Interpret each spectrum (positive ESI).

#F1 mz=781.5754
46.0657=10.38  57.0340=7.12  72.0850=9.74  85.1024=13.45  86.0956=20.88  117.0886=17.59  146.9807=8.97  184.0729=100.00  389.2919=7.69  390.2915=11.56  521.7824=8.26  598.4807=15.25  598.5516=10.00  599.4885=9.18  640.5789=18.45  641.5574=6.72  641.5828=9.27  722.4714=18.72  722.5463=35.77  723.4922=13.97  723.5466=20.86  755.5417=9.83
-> Small ions: 86.0956 C5H12N+, 57.0340 C3H5O+, 46.0657 C2H8N+. No confident formula. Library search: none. Elutes at 892 s.

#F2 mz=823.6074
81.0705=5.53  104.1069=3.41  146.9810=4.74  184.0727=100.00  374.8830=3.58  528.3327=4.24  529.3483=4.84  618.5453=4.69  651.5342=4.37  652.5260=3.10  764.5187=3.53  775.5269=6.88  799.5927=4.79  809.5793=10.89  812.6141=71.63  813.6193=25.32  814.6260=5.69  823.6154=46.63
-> Tentative composition C47H85NO8P+. The selected precursor is its M+1 isotope peak. Elutes at 896 s.

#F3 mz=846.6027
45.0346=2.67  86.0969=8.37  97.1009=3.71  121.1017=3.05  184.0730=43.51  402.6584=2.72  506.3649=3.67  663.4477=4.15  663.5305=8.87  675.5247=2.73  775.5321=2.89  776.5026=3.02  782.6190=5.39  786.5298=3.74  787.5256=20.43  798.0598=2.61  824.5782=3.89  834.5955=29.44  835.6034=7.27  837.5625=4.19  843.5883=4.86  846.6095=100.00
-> Precursor loses C3H9N to 787.5256. Small ions: 121.1017 C9H13+, 97.1009 C7H13+, 86.0969 C5H12N+, 45.0346 C2H5O+. No confident formula. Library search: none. Elutes at 898 s.

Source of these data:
Sample origin: Homo sapiens
Instrument: 6545 Q-TOF LC/MS
Sample metadata: method: reversed-phase LC; dose: 5 uL injection
Title: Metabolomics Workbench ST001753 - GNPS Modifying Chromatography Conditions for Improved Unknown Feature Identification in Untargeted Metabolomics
Keywords: GNPS
Repository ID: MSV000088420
